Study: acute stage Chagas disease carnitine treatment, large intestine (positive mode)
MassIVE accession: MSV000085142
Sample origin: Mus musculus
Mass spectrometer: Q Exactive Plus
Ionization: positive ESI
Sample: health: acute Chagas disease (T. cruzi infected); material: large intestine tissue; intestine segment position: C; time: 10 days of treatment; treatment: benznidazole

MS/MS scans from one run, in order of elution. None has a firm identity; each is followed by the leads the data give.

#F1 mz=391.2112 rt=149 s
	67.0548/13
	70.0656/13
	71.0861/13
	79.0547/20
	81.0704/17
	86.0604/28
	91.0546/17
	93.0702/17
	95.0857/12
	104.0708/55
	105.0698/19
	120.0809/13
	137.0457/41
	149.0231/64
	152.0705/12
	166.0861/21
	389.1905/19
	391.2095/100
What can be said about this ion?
Fragments with one fitting formula: 120.0809 C8H10N+, 105.0698 C8H9+, 104.0708 C4H10NO2+, 95.0857 C7H11+, 93.0702 C7H9+, 91.0546 C7H7+, 86.0604 C4H8NO+, 81.0704 C6H9+, 79.0547 C6H7+, 71.0861 C5H11+, 70.0656 C4H8N+, 67.0548 C5H7+. Possible markers: 120.0809 (phenylalanine immonium), 91.0546 (benzyl or tropylium), 70.0656 (proline immonium).

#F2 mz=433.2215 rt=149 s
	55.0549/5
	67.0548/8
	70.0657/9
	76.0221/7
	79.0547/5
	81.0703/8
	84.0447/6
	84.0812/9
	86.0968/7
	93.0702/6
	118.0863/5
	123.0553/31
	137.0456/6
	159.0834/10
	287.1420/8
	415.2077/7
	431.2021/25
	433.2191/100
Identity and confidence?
Fragments with one fitting formula: 118.0863 C5H12NO2+, 93.0702 C7H9+, 86.0968 C5H12N+, 84.0812 C5H10N+, 84.0447 C4H6NO+, 81.0703 C6H9+, 79.0547 C6H7+, 70.0657 C4H8N+, 67.0548 C5H7+, 55.0549 C4H7+. Possible markers: 86.0968 (leucine or isoleucine immonium), 84.0812 (lysine or pipecolate immonium), 84.0447 (glutamate or glutamine fragment).

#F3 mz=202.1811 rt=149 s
	55.0549/51 [C4H7+ (C7H17NO2 lost)]
	57.0706/22 [C4H9+ (C7H15NO2 lost)]
	67.0548/27 [C5H7+ (C6H17NO2 lost)]
	69.0704/92 [C5H9+ (C6H15NO2 lost)]
	81.0703/39 [C6H9+ (C5H15NO2 lost)]
	83.0860/80 [C6H11+ (C5H13NO2 lost)]
	85.0288/37 [C4H5O2+ (C7H19N lost)]
	86.0968/59 [C5H12N+ (C6H12O2 lost)]
	93.0702/40 [C7H9+ (C4H15NO2 lost)]
	95.0858/27 [C7H11+ (C4H13NO2 lost)]
	97.0651/28 [C6H9O+ (C5H15NO lost)]
	107.0857/35 [C8H11+ (C3H13NO2 lost)]
	112.1122/45 [C7H14N+ (C4H10O2 lost)]
	129.1386/38
	132.1019/24 [C6H14NO2+ (C5H10 lost)]
	149.1323/100 [C11H17+ (2 H2O + NH3 lost)]
	167.1429/58 [C11H19O+ (H2O + NH3 lost)]
	184.1695/26 [C11H22NO+ (H2O lost)]
What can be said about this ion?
Ion formula probably C11H24NO2+.

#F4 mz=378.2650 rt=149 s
	55.0549/7 [C4H7+]
	67.0548/12 [C5H7+]
	70.0657/9 [C4H8N+]
	79.0547/14 [C6H7+]
	81.0703/15 [C6H9+]
	84.0812/9 [C5H10N+]
	91.0545/15 [C7H7+]
	93.0702/11 [C7H9+]
	95.0495/7 [C6H7O+]
	95.0858/8 [C7H11+]
	105.0701/13 [C8H9+]
	117.0699/8 [C9H9+]
	119.0854/7 [C9H11+]
	131.0855/8 [C10H11+]
	137.0456/32
	138.0912/28 [C8H12NO+]
	152.1068/41 [C9H14NO+]
	378.2639/100 [precursor]
What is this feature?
Ion formula probably C22H36NO4+. This ion alone may not settle the call.

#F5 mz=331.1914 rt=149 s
	55.0549/47 [C4H7+]
	67.0548/22 [C5H7+]
	79.0547/27 [C6H7+]
	81.0704/25 [C6H9+]
	83.0496/35 [C5H7O+]
	85.0288/100 [C4H5O2+]
	91.0546/34 [C7H7+]
	93.0702/27 [C7H9+]
	101.0600/56 [C5H9O2+]
	105.0701/27 [C8H9+]
	111.0442/51 [C6H7O2+]
	119.0856/20 [C9H11+]
	121.0649/21 [C8H9O+]
	129.0546/20 [C6H9O3+]
	131.0855/20 [C10H11+]
	137.0457/21
	147.0808/20 [C10H11O+ (C10H16O3 lost)]
	317.2100/19
Annotation?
Ion formula probably C20H27O4+.

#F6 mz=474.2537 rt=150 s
	67.0548/23 [C5H7+]
	70.0657/40 [C4H8N+]
	71.0861/20 [C5H11+]
	79.0547/22 [C6H7+]
	81.0704/24 [C6H9+]
	84.0812/39 [C5H10N+]
	86.0063/35 [C3H4NS+]
	86.0969/38 [C5H12N+]
	91.0546/24 [C7H7+]
	93.0702/21 [C7H9+]
	104.1073/22 [C5H14NO+]
	105.0701/19 [C8H9+]
	110.0715/25
	129.1021/18
	131.0162/17 [C5H7O2S+]
	132.0114/100 [C4H6NO2S+]
	148.0425/65 [C5H10NO2S+]
	438.2302/22 [C23H36NO5S+ (2 H2O lost)]
Best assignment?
Ion formula probably C23H40NO7S+. This ion alone may not settle the call.

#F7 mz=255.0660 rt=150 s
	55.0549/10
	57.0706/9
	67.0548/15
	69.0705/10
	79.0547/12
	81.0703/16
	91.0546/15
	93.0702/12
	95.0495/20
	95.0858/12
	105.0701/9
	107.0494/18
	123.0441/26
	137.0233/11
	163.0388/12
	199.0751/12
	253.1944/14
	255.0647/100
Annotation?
Fragments with one fitting formula: 107.0494 C7H7O+, 91.0546 C7H7+, 69.0705 C5H9+, 67.0548 C5H7+, 57.0706 C4H9+, 55.0549 C4H7+. Possible markers: 91.0546 (benzyl or tropylium).

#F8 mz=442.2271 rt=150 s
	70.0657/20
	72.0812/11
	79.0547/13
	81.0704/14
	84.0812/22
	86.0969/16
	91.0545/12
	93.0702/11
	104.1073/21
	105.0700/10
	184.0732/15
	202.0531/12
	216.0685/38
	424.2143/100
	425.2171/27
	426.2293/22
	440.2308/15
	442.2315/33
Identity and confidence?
Ranked ion formulas (unconfirmed): C22H36NO6S+ (score 0.36, explains 84%). Fragments with one fitting formula: 105.0700 C8H9+, 104.1073 C5H14NO+, 93.0702 C7H9+, 91.0545 C7H7+, 86.0969 C5H12N+, 84.0812 C5H10N+, 81.0704 C6H9+, 79.0547 C6H7+, 72.0812 C4H10N+, 70.0657 C4H8N+. Possible markers: 104.1073 (choline), 84.0812 (lysine or pipecolate immonium), 70.0657 (proline immonium).

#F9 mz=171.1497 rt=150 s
	55.0549/53 [C4H7+ (C5H12N2O lost)]
	67.0548/18 [C5H7+ (C4H12N2O lost)]
	69.0704/33 [C5H9+ (C4H10N2O lost)]
	70.0657/18 [C4H8N+ (C5H11NO lost)]
	72.0449/92 [C3H6NO+ (C6H13N lost)]
	83.0859/67 [C6H11+ (C3H8N2O lost)]
	84.0448/62 [C4H6NO+ (C5H13N lost)]
	86.0969/17 [C5H12N+ (C4H7NO lost)]
	89.0713/84 [C3H9N2O+ (C6H10 lost)]
	92.0498/18 [C6H6N+ (C3H13NO lost)]
	93.0576/27 [C6H7N+•]
	111.0442/25
	117.0700/28
	129.0701/25
	130.0498/43
	131.0854/23
	143.0854/20
	171.1490/100 [precursor]
What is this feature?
Ion formula probably C9H19N2O+.

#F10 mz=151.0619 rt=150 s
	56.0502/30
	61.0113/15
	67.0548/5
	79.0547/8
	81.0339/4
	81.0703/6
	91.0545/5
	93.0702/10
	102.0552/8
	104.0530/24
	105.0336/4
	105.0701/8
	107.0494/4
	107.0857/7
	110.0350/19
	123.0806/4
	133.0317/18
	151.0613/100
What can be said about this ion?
The ion is C6H7N4O+.

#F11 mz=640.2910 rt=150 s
	58.9957/17 [C2H3S+]
	70.0657/58 [C4H8N+]
	71.0861/29 [C5H11+]
	72.0813/16 [C4H10N+]
	76.0220/65 [C2H6NS+]
	84.0448/27 [C4H6NO+]
	84.0812/41 [C5H10N+]
	86.0968/37 [C5H12N+]
	104.1072/27 [C5H14NO+]
	116.0165/23 [C4H6NOS+]
	129.1022/22 [C6H13N2O+]
	162.0217/44 [C5H8NO3S+]
	179.0483/100 [C5H11N2O3S+]
	184.0731/23 [C9H12O4+•]
	199.1114/17 [C14H15O+]
	233.0590/19
	308.0902/21
	315.1945/30
Which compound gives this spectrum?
Ion formula probably C30H46N3O10S+. Class: Carboxylic acids and derivatives.

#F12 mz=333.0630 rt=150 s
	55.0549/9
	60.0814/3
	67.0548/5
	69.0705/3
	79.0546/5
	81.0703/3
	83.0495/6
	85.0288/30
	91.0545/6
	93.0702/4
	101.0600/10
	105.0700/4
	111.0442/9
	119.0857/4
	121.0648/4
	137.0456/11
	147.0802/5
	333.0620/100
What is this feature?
Fragments with one fitting formula: 119.0857 C9H11+, 105.0700 C8H9+, 101.0600 C5H9O2+, 93.0702 C7H9+, 91.0545 C7H7+, 85.0288 C4H5O2+, 83.0495 C5H7O+, 81.0703 C6H9+, 79.0546 C6H7+, 69.0705 C5H9+, 67.0548 C5H7+, 60.0814 C3H10N+, 55.0549 C4H7+. Possible markers: 91.0545 (benzyl or tropylium), 85.0288 (the acylcarnitine marker).

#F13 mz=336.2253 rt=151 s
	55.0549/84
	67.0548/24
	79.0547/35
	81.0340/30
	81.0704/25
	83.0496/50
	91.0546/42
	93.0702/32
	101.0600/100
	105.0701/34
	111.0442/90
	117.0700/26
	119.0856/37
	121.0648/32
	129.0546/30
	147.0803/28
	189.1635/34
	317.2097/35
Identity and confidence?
Ion formula probably C20H31O4+. The selected precursor is its M+1 isotope peak.

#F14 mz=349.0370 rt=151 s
	55.0549/25 [C4H7+]
	67.0548/49 [C5H7+]
	79.0547/54 [C6H7+]
	81.0703/45 [C6H9+]
	91.0545/44 [C7H7+]
	93.0702/48 [C7H9+]
	95.0858/30 [C7H11+]
	105.0701/41 [C8H9+]
	107.0493/36 [C7H7O+]
	109.0649/25 [C7H9O+]
	117.0700/26 [C9H9+]
	119.0855/28 [C9H11+]
	121.0649/23 [C8H9O+]
	129.0699/23 [C10H9+]
	131.0854/32 [C10H11+]
	137.0457/100 [C5H5N4O+]
	153.0404/31 [C5H5N4O2+ (C7H9KO2S lost)]
	347.1414/31
What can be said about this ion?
Likely Sulfadimethoxine, COc1cc(NS(=O)(=O)c2ccc(N)cc2)nc(OC)n1 (C12H14N4O4S, [M+K]+). A better scan would help confirm this.
Ranked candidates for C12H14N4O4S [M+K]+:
Sulfadimethoxine, COc1cc(NS(=O)(=O)c2ccc(N)cc2)nc(OC)n1 (74%)
not listed (26%)

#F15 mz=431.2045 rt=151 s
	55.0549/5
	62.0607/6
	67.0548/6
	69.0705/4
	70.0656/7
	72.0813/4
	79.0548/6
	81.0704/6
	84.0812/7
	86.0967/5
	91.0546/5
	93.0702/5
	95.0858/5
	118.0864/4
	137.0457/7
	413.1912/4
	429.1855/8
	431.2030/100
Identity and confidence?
Fragments with one fitting formula: 118.0864 C5H12NO2+, 95.0858 C7H11+, 93.0702 C7H9+, 91.0546 C7H7+, 86.0967 C5H12N+, 84.0812 C5H10N+, 81.0704 C6H9+, 79.0548 C6H7+, 72.0813 C4H10N+, 70.0656 C4H8N+, 69.0705 C5H9+, 67.0548 C5H7+, 62.0607 C2H8NO+, 55.0549 C4H7+. Possible markers: 91.0546 (benzyl or tropylium), 86.0967 (leucine or isoleucine immonium), 84.0812 (lysine or pipecolate immonium).

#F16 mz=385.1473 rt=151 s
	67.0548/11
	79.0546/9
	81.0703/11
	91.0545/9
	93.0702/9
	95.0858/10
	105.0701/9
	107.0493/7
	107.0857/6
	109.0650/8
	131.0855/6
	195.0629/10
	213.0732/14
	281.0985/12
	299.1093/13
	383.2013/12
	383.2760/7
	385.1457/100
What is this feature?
Fragments with one fitting formula: 131.0855 C10H11+, 109.0650 C7H9O+, 107.0857 C8H11+, 105.0701 C8H9+, 95.0858 C7H11+, 93.0702 C7H9+, 91.0545 C7H7+, 81.0703 C6H9+, 79.0546 C6H7+, 67.0548 C5H7+. Possible markers: 91.0545 (benzyl or tropylium).

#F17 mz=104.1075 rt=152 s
	56.0502/3 [C3H6N+ (C2H8O lost)]
	56.9655/4
	58.0658/23 [C3H8N+ (C2H6O lost)]
	60.0451/19 [C2H6NO+ (C3H8 lost)]
	60.0814/25 [C3H10N+ (C2H4O lost)]
	61.0113/2
	69.0340/4
	70.0132/1
	79.0183/1
	79.0547/3
	85.0288/4
	86.0604/6
	87.0444/13
	88.0396/2
	95.0495/1
	102.0553/2
	102.0916/3
	104.1072/100 [precursor]
Best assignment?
Ion formula probably C5H14NO+.

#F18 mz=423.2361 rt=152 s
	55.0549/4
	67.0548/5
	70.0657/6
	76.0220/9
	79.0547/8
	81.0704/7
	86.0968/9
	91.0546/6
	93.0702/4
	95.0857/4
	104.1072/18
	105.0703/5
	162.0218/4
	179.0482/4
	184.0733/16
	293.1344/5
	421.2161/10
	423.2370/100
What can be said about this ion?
Fragments with one fitting formula: 105.0703 C8H9+, 104.1072 C5H14NO+, 95.0857 C7H11+, 93.0702 C7H9+, 91.0546 C7H7+, 86.0968 C5H12N+, 81.0704 C6H9+, 79.0547 C6H7+, 70.0657 C4H8N+, 67.0548 C5H7+, 55.0549 C4H7+. Possible markers: 104.1072 (choline), 91.0546 (benzyl or tropylium), 70.0657 (proline immonium).

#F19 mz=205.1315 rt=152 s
	55.0549/10 [C4H7+ (C6H11N2NaO lost)]
	67.0548/11 [C5H7+ (C5H11N2NaO lost)]
	79.0547/11 [C6H7+ (C4H11N2NaO lost)]
	81.0704/13 [C6H9+ (C4H9N2NaO lost)]
	84.0810/17 [C5H10N+ (C5H8NNaO lost)]
	85.0289/44
	91.0546/28 [C7H7+ (C3H11N2NaO lost)]
	93.0703/14 [C7H9+ (C3H9N2NaO lost)]
	105.0701/27 [C8H9+ (C2H9N2NaO lost)]
	112.1123/23 [C7H14N+ (C3H4NNaO lost)]
	117.0699/11 [C9H9+ (CH9N2NaO lost)]
	119.0857/16 [C9H11+ (CH7N2NaO lost)]
	129.1386/19 [C7H17N2+ (C3HNaO lost)]
	131.0853/14 [C10H11+ (H7N2NaO lost)]
	145.1011/21
	147.0800/12
	178.1201/60 [C9H17NNaO+ (HCN lost)]
	205.1317/100 [precursor]
Annotation?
The ion is C10H18N2NaO+. A better scan would help confirm this.

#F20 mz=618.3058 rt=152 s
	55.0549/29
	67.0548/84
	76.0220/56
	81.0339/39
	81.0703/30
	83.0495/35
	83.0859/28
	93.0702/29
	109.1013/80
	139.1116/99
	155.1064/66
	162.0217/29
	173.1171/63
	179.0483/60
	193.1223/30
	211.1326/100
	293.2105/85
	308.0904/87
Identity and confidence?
Fragments with one fitting formula: 109.1013 C8H13+, 93.0702 C7H9+, 83.0859 C6H11+, 83.0495 C5H7O+, 81.0703 C6H9+, 81.0339 C5H5O+, 67.0548 C5H7+, 55.0549 C4H7+.

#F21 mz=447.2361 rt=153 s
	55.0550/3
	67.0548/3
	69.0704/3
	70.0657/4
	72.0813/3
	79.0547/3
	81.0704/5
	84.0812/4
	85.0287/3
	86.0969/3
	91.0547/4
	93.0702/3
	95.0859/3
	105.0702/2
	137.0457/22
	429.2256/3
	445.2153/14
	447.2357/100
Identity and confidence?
Mass differences fit H2O to 429.2256. Fragments with one fitting formula: 105.0702 C8H9+, 95.0859 C7H11+, 93.0702 C7H9+, 91.0547 C7H7+, 86.0969 C5H12N+, 85.0287 C4H5O2+, 84.0812 C5H10N+, 81.0704 C6H9+, 79.0547 C6H7+, 72.0813 C4H10N+, 70.0657 C4H8N+, 69.0704 C5H9+, 67.0548 C5H7+, 55.0550 C4H7+. Possible markers: 91.0547 (benzyl or tropylium), 84.0812 (lysine or pipecolate immonium), 70.0657 (proline immonium).

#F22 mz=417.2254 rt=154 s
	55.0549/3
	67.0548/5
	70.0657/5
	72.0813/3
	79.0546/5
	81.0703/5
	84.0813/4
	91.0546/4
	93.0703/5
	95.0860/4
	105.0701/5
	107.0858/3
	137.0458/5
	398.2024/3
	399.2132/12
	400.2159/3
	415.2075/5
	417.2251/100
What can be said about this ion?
Fragments with one fitting formula: 107.0858 C8H11+, 105.0701 C8H9+, 95.0860 C7H11+, 93.0703 C7H9+, 91.0546 C7H7+, 84.0813 C5H10N+, 81.0703 C6H9+, 79.0546 C6H7+, 72.0813 C4H10N+, 70.0657 C4H8N+, 67.0548 C5H7+, 55.0549 C4H7+. Possible markers: 91.0546 (benzyl or tropylium), 84.0813 (lysine or pipecolate immonium), 70.0657 (proline immonium).

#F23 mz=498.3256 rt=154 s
	98.0604/44 [C5H8NO+]
	105.0700/17 [C8H9+]
	107.0858/15 [C8H11+]
	108.0480/100 [C3H10NOS+]
	119.0855/18 [C9H11+]
	126.0219/23 [C2H8NO3S+]
	157.1009/17 [C12H13+]
	209.1319/25 [C16H17+]
	319.2413/29 [C24H31+ (C3H17NO5S lost)]
	337.2517/56 [C24H33O+ (C3H15NO4S lost)]
	338.2556/15
	380.2943/63 [C26H38NO+ (CH10O4S lost)]
	381.2975/20
	398.3050/24 [C26H40NO2+ (CH8O3S lost)]
	444.2924/74 [C27H42NO2S+ (3 H2O lost)]
	445.2950/26
	462.3031/25 [C27H44NO3S+ (2 H2O lost)]
	480.3153/16 [C27H46NO4S+ (H2O lost)]
Annotation?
Tentatively CC(CCC(=O)NCCS(C)=O)C1CCC2C3C(O)CC4CC(O)CCC4(C)C3CC(O)C12C (C27H47NO5S, [M+H]+). Class: Steroids and steroid derivatives.
Ranked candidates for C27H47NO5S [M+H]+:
CC(CCC(=O)NCCS(C)=O)C1CCC2C3C(O)CC4CC(O)CCC4(C)C3CC(O)C12C (56%)
not listed (44%)

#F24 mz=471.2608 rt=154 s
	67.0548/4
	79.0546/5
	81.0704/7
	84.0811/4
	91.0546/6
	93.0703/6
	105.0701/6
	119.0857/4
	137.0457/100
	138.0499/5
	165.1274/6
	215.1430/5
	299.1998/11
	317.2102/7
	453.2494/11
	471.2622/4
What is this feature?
Ranked ion formulas (unconfirmed): C25H35N4O5+ (score 0.55, explains 92%). The first would be C25H34N4O5 as [M+H]+. Assuming C25H35N4O5+: main product ions: 453.2494 C25H33N4O4+, 215.1430 C15H19O+, 165.1274 C11H17O+, 119.0857 C9H11+, 105.0701 C8H9+, 93.0703 C7H9+, 91.0546 C7H7+, 84.0811 C5H10N+, 81.0704 C6H9+, 79.0546 C6H7+, 67.0548 C5H7+. Mass differences fit H2O to 453.2494.

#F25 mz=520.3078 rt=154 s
	70.0656/6 [C4H8N+]
	84.0812/6 [C5H10N+]
	86.0968/8 [C5H12N+]
	91.0544/3 [C7H7+]
	95.0858/3 [C7H11+]
	104.1072/8 [C5H14NO+]
	110.0716/3
	124.9997/3
	129.1021/3
	137.0457/11 [C4H9O5+]
	148.0035/6
	184.0732/8 [C10H11NNaO+]
	264.2677/3
	289.1770/7 [C16H26NaO3+]
	357.2379/5
	456.3075/35 [C26H43NNaO4+ (CH4OS lost)]
	457.3111/9
	520.3065/100 [precursor]
Which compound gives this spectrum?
C27H47NNaO5S+; most likely C27H47NO5S as [M+Na]+. No structure assigned. Class: Steroids and steroid derivatives. A better scan would help confirm this.
